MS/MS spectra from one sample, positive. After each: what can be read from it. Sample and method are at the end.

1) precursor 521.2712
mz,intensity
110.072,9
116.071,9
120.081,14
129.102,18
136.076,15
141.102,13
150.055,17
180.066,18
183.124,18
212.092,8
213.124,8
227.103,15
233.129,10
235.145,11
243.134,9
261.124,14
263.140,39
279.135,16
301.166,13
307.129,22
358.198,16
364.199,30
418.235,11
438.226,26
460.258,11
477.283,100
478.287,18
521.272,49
Best ion formula, uncertain: C23H41N2O11+. A better scan would help confirm this. (p = 0.68). RT = 168 s.
Peak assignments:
- m/z 116.071 C5H10NO2+
- m/z 136.076 C8H10NO+
- m/z 141.102 C7H13N2O+
- m/z 150.055 C8H8NO2+
- m/z 180.066 C9H10NO3+
- m/z 212.092 C10H14NO4+
- m/z 213.124 C10H17N2O3+
- m/z 227.103 C10H15N2O4+
- m/z 233.129 C13H17N2O2+
- m/z 235.145 C13H19N2O2+
- m/z 243.134 C11H19N2O4+
- m/z 261.124 C14H17N2O3+
- m/z 263.140 C14H19N2O3+
- m/z 279.135 C14H19N2O4+
- m/z 358.198 C18H30O7+•
- m/z 477.283 C22H41N2O9+ loss of CO2
- m/z 521.272 C23H41N2O11+ precursor

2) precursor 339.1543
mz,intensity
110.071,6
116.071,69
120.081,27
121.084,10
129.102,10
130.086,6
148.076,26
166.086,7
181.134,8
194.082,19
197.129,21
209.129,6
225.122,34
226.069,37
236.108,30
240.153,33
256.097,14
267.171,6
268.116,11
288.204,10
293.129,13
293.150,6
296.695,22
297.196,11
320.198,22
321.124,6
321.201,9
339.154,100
Likely formula C16H22N2O6 ([M+H]+, ion C16H23N2O6+). A better scan would help confirm this. (p = 0.78). RT = 162 s.
Peak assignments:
- m/z 116.071 C5H10NO2+
- m/z 130.086 C6H12NO2+
- m/z 148.076 C9H10NO+
- m/z 166.086 C9H12NO2+
- m/z 181.134 C10H17N2O+
- m/z 194.082 C10H12NO3+
- m/z 197.129 C10H17N2O2+
- m/z 209.129 C11H17N2O2+
- m/z 256.097 C15H14NO3+ loss of CH9NO3
- m/z 267.171 C14H23N2O3+ loss of C2O3
- m/z 293.150 C15H21N2O4+ loss of CH2O2
- m/z 339.154 C16H23N2O6+ precursor

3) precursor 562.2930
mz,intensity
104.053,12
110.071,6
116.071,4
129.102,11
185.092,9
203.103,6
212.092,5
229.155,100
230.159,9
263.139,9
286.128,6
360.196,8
Likely formula C24H43N5O8S ([M+H]+, ion C24H44N5O8S+). (p = 0.84). RT = 164 s.
Peak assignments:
- m/z 104.053 C4H10NS+
- m/z 110.071 C5H8N3+
- m/z 116.071 C5H10NO2+
- m/z 185.092 C8H13N2O3+
- m/z 203.103 C8H15N2O4+
- m/z 212.092 C10H14NO4+
- m/z 229.155 C11H21N2O3+
- m/z 263.139 C14H19N2O3+
- m/z 286.128 C13H20NO6+
- m/z 360.196 C16H30N3O4S+

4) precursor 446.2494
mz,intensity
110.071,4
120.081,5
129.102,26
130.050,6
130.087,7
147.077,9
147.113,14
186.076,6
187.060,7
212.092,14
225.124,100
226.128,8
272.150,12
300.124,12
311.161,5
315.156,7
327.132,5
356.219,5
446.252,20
Fragments with one fitting formula: 147.113 C6H15N2O2+, 147.077 C5H11N2O3+, 130.087 C6H12NO2+, 130.050 C5H8NO3+. Formula candidates: C20H36N3O8+ (score 0.44, explains 96%). RT = 164 s

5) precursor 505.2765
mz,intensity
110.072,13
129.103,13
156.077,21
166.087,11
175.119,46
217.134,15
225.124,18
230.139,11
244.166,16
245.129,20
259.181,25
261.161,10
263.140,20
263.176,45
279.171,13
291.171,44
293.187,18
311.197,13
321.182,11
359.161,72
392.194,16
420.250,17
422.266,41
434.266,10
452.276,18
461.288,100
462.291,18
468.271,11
Best ion formula, uncertain: C24H37N6O6+. A better scan would help confirm this. (p = 0.74). RT = 164 s.
Peak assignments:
- m/z 156.077 C6H10N3O2+
- m/z 166.087 C9H12NO2+
- m/z 175.119 C6H15N4O2+
- m/z 217.134 C13H17N2O+
- m/z 225.124 C11H17N2O3+
- m/z 244.166 C11H22N3O3+
- m/z 245.129 C14H17N2O2+
- m/z 259.181 C16H23N2O+
- m/z 263.140 C14H19N2O3+
- m/z 263.176 C15H23N2O2+
- m/z 279.171 C15H23N2O3+
- m/z 291.171 C16H23N2O3+
- m/z 293.187 C16H25N2O3+
- m/z 321.182 C17H25N2O4+
- m/z 359.161 C19H23N2O5+
- m/z 392.194 C18H26N5O5+
- m/z 420.250 C22H34N3O5+ loss of C2H3N3O
- m/z 422.266 C22H36N3O5+ loss of C2HN3O
- m/z 434.266 C23H36N3O5+ loss of CHN3O
- m/z 461.288 C23H37N6O4+ loss of CO2

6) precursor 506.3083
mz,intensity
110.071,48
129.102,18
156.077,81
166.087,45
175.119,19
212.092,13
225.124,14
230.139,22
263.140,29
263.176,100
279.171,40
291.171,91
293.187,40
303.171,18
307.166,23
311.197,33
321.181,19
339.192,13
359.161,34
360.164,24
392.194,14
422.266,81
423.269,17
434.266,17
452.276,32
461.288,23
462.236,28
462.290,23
Losses from the precursor: CH3NO to 461.288, 3 H2O to 452.276. Fragments with one fitting formula: 166.087 C9H12NO2+, 156.077 C6H10N3O2+, 110.071 C5H8N3+. RT = 167 s

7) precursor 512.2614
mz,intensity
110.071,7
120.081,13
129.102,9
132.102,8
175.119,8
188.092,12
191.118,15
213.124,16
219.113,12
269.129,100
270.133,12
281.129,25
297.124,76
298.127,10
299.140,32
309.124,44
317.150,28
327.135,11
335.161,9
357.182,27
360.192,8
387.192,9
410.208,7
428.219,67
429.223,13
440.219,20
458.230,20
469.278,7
Losses from the precursor: 3 H2O to 458.230. Fragments with one fitting formula: 132.102 C6H14NO2+, 110.071 C5H8N3+. RT = 165 s

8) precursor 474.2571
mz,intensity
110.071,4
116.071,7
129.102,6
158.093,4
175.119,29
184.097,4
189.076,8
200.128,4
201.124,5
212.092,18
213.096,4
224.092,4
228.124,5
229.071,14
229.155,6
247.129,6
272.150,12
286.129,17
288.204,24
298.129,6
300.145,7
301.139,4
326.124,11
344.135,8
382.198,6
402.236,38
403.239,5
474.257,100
Best ion formula, uncertain: C20H36N5O8+. The call may need more than this one scan. (p = 0.51). RT = 168 s.
Peak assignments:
- m/z 110.071 C5H8N3+
- m/z 116.071 C5H10NO2+
- m/z 158.093 C6H12N3O2+
- m/z 175.119 C6H15N4O2+
- m/z 184.097 C9H14NO3+
- m/z 189.076 C8H13O5+
- m/z 200.128 C10H18NO3+
- m/z 201.124 C9H17N2O3+
- m/z 212.092 C10H14NO4+
- m/z 229.155 C11H21N2O3+
- m/z 247.129 C10H19N2O5+
- m/z 272.150 C13H22NO5+
- m/z 286.129 C13H20NO6+
- m/z 288.204 C12H26N5O3+
- m/z 298.129 C14H20NO6+
- m/z 300.145 C14H22NO6+
- m/z 326.124 C15H20NO7+
- m/z 344.135 C15H22NO8+
- m/z 382.198 C18H28N3O6+ loss of C2H8N2O2
- m/z 402.236 C17H32N5O6+ loss of C3H4O2
- m/z 474.257 C20H36N5O8+ precursor

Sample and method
Organism or sample type: Bacillus sp. YR335
Instrument: Q Exactive
This injection: method: C18 reverse phase, positive mode, Q Exactive; strain: Bacillus sp. YR335; material: culture supernatant; medium: R2A; extract: methanol-water (1:1)
Data set: Populus trees 153 microbial isolates
MassIVE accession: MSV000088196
